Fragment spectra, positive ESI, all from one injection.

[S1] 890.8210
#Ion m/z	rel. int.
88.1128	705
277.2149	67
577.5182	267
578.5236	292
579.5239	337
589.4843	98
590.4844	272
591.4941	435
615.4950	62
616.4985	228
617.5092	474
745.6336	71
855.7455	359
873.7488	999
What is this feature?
Ion formula probably C56H108NO6+. tR 10.2 min.

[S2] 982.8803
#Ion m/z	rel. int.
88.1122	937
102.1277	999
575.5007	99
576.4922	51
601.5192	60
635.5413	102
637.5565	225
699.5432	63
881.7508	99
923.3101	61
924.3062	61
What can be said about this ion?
Ion formula probably C63H116NO6+. tR 10.4 min.
Fragment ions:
m/z 575.5007 C37H67O4+
m/z 601.5192 C39H69O4+
m/z 637.5565 C43H73O3+

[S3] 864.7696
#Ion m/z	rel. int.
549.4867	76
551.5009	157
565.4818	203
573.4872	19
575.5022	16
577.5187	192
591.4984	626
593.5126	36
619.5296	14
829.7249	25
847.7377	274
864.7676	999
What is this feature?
Ion formula probably C53H102NO7+. tR 9.5 min.
Fragment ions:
m/z 549.4867 C35H65O4+
m/z 551.5009 C35H67O4+
m/z 565.4818 C35H65O5+
m/z 577.5187 C37H69O4+
m/z 591.4984 C37H67O5+
m/z 593.5126 C37H69O5+
m/z 829.7249 C53H97O6+
m/z 847.7377 C53H99O7+
m/z 864.7676 C53H102NO7+ (precursor)

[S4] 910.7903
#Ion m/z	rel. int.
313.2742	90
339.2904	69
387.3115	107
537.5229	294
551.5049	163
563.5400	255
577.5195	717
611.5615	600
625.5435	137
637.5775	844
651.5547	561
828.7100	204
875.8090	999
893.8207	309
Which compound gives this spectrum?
Ion formula probably C58H104NO6+. Likely class: Glycerolipids. tR 10.3 min.
Fragment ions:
m/z 313.2742 C19H37O3+
m/z 339.2904 C21H39O3+
m/z 387.3115 C22H43O5+
m/z 537.5229 C35H69O3+
m/z 551.5049 C35H67O4+
m/z 563.5400 C37H71O3+
m/z 577.5195 C37H69O4+
m/z 611.5615 C38H75O5+
m/z 625.5435 C41H71NO3+•
m/z 637.5775 C40H77O5+
m/z 651.5547 C40H75O6+
m/z 828.7100 C52H94NO6+

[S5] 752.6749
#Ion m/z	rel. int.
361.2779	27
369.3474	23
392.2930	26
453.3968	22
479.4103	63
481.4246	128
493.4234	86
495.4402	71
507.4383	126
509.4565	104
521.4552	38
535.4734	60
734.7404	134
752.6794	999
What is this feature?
Ion formula C46H90NO6+; adduct and structure open. Likely class: Glycerolipids. tR 9.7 min.
Fragment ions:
m/z 479.4103 C30H55O4+
m/z 481.4246 C30H57O4+
m/z 493.4234 C31H57O4+
m/z 495.4402 C31H59O4+
m/z 507.4383 C32H59O4+
m/z 509.4565 C32H61O4+
m/z 521.4552 C33H61O4+
m/z 535.4734 C34H63O4+
m/z 752.6794 C46H90NO6+ (precursor)

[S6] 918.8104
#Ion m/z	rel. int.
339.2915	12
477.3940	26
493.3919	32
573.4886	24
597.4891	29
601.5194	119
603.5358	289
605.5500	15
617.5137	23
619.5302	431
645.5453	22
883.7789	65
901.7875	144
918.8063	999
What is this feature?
Ion formula probably C57H108NO7+. tR 9.8 min.
Fragment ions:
m/z 477.3940 C30H53O4+
m/z 573.4886 C37H65O4+
m/z 601.5194 C39H69O4+
m/z 603.5358 C39H71O4+
m/z 617.5137 C39H69O5+
m/z 619.5302 C39H71O5+
m/z 645.5453 C41H73O5+
m/z 883.7789 C57H103O6+
m/z 901.7875 C57H105O7+
m/z 918.8063 C57H108NO7+ (precursor)

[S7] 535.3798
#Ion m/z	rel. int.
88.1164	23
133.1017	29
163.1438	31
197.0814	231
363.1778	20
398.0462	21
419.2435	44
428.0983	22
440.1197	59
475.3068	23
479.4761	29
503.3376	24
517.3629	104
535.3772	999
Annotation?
Small ions: 163.1438 C7H19N2O2+, 133.1017 C10H13+. No formula scored well. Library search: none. tR 9.5 min.

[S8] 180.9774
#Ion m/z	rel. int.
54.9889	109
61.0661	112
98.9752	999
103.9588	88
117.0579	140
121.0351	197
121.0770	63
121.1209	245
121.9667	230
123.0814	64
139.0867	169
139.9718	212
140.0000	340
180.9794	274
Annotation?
Likely inorganic or metal-containing ion. tR 9.7 min.

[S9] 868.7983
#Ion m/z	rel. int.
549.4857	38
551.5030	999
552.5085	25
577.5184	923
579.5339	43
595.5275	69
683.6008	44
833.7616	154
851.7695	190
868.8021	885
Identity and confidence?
Neutral losses: NH3 to 851.7695, H2O + NH3 to 833.7616. No formula scored well. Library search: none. tR 9.6 min.

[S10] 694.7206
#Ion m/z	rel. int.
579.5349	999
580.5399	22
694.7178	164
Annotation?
Likely inorganic or metal-containing ion. tR 9.3 min.

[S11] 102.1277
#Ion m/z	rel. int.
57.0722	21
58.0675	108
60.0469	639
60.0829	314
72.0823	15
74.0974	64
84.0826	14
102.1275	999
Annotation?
Ion formula probably C6H16N+. Much of the strong signal is not assigned to this ion. tR 9.7 min.

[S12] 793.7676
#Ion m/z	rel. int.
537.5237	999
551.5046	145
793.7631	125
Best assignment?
Ion C51H101O5+, likely [M+H]+ of C51H100O5; structure open. Likely class: Glycerolipids. tR 10.9 min.
Fragment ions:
m/z 537.5237 C35H69O3+
m/z 551.5046 C35H67O4+
m/z 793.7631 C51H101O5+ (precursor)

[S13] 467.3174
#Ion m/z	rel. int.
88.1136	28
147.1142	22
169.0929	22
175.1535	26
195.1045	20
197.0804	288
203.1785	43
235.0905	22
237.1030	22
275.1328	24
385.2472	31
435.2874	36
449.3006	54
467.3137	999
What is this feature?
Ion formula probably C30H43O4+. This spectrum alone may not be enough to confirm it. tR 9.5 min.
Fragment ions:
m/z 197.0804 C10H13O4+
m/z 203.1785 C15H23+
m/z 435.2874 C29H39O3+
m/z 467.3137 C30H43O4+ (precursor)

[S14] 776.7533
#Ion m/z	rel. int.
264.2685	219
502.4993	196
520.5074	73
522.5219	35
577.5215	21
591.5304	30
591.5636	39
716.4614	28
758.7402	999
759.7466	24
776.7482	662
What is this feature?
Tentatively CCCCCCCCCCCCCC=CC(O)C(COC(=O)CCCCCCCCCCCCCCC)NC(=O)CCCCCCCCCCCCCCC or a related isomer (C50H97NO4, [M+H]+). Likely class: Fatty Acyls. tR 9.6 min.
Structure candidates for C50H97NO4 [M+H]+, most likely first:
CCCCCCCCCCCCCC=CC(O)C(COC(=O)CCCCCCCCCCCCCCC)NC(=O)CCCCCCCCCCCCCCC (0.69)
CCCCCCCCCCCCCC=CC(O)C(CO)N(C(=O)CCCCCCCCCCCCCCC)C(=O)CCCCCCCCCCCCCCC (0.04)
none of these (0.27)
Fragment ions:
m/z 264.2685 C18H34N+
m/z 502.4993 C34H64NO+
m/z 520.5074 C34H66NO2+
m/z 758.7402 C50H96NO3+
m/z 776.7482 C50H98NO4+ (precursor)

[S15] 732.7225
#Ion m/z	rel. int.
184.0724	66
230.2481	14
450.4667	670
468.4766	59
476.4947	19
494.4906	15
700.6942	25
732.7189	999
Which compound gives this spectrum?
Tentative formulas, best first: C48H94NO3+ (score 0.79, explains 72%). If C48H94NO3+: main product ions: 468.4766 C30H62NO2+, 450.4667 C30H60NO+. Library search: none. tR 10.0 min.

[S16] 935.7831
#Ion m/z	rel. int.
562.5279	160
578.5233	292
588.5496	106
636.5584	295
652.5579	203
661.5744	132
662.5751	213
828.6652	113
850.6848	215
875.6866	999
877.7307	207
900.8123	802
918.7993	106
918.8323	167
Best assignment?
Ion formula probably C59H103N2O6+. This ion alone may not settle the call. tR 10.1 min.

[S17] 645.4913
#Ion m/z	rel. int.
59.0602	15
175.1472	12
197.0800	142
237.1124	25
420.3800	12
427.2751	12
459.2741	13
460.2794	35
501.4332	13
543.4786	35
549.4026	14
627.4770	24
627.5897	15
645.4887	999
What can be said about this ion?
Neutral losses: H2O to 627.4770. Small ions: 59.0602 C2H7N2+. No formula scored well. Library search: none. tR 9.5 min.

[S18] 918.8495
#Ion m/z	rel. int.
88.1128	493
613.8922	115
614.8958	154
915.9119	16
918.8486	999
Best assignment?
Ion formula probably C58H112NO6+. tR 10.3 min.

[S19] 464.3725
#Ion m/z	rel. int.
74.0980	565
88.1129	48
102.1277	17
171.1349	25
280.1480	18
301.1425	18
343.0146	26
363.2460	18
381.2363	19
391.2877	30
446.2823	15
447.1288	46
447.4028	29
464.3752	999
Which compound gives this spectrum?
Ion formula probably C28H50NO4+. A better scan would help confirm this. tR 9.7 min.

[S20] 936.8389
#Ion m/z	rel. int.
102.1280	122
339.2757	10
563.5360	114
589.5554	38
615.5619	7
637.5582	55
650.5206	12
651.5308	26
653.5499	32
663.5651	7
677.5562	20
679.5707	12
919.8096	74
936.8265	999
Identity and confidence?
Ion formula probably C61H110NO5+. tR 10.8 min.
Fragment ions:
m/z 589.5554 C39H73O3+
m/z 637.5582 C43H73O3+
m/z 651.5308 C43H71O4+
m/z 653.5499 C43H73O4+
m/z 919.8096 C61H107O5+
m/z 936.8265 C61H110NO5+ (precursor)

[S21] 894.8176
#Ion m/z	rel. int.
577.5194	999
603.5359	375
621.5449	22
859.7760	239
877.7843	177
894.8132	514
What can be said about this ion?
Ion formula probably C55H108NO7+. tR 9.6 min.
Fragment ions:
m/z 577.5194 C37H69O4+
m/z 859.7760 C55H103O6+
m/z 877.7843 C55H105O7+
m/z 894.8132 C55H108NO7+ (precursor)

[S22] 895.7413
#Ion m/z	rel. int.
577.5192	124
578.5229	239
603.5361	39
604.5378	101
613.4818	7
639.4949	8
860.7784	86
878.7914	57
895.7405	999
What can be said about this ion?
Ion formula probably C55H100NaO7+. tR 9.6 min.
Fragment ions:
m/z 603.5361 C39H71O4+
m/z 895.7405 C55H100NaO7+ (precursor)

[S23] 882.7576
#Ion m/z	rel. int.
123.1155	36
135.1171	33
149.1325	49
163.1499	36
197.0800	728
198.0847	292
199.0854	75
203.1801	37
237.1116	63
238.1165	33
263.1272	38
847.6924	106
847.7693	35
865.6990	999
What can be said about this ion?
Ion formula probably C56H100NO6+. A better scan would help confirm this. tR 10.0 min.

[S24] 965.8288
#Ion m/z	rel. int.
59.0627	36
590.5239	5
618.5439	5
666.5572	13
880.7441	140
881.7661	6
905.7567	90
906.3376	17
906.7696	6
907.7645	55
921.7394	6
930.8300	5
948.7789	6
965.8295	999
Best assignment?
Ion formula probably C61H109N2O6+. This ion alone may not settle the call. tR 10.4 min.

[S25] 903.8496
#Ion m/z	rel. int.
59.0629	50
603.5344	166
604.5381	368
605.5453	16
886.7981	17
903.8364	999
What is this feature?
Ion formula probably C57H111N2O5+. This ion alone may not settle the call. tR 11.0 min.

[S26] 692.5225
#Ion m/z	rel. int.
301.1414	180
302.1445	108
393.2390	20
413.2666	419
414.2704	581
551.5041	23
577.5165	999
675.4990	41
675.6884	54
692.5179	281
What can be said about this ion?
Ion formula probably C37H75NO8P+. Likely class: Glycerophospholipids. tR 9.8 min.
Fragment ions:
m/z 301.1414 C11H26O7P+
m/z 413.2666 C19H42O7P+
m/z 675.4990 C37H72O8P+
m/z 692.5179 C37H75NO8P+ (precursor)

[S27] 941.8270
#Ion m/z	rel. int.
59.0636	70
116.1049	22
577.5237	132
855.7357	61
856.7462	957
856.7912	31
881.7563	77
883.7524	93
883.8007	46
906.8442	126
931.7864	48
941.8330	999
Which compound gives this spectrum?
Ion formula probably C59H109N2O6+. This ion alone may not settle the call. tR 10.5 min.
Fragment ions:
m/z 577.5237 C40H67NO+•
m/z 856.7462 C55H100O6+•
m/z 881.7563 C57H101O6+
m/z 883.7524 C55H99N2O6+
m/z 941.8330 C59H109N2O6+ (precursor)

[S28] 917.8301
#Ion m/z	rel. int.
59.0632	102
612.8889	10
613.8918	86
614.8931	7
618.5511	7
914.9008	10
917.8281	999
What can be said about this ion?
Ion formula probably C57H109N2O6+. This ion alone may not settle the call. tR 10.6 min.

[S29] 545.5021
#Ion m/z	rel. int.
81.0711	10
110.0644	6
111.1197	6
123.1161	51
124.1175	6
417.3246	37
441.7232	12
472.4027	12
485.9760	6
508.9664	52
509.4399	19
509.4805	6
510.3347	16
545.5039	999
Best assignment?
Neutral losses: 2 H2O to 509.4805. Small ions: 123.1161 C9H15+. No formula scored well. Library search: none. tR 9.8 min.

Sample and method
Species: Mus musculus
Sample metadata: material: macrophages; method: QTOF positive mode; genotype: RAGE knockout; treatment: palmitate + oleate
Dataset: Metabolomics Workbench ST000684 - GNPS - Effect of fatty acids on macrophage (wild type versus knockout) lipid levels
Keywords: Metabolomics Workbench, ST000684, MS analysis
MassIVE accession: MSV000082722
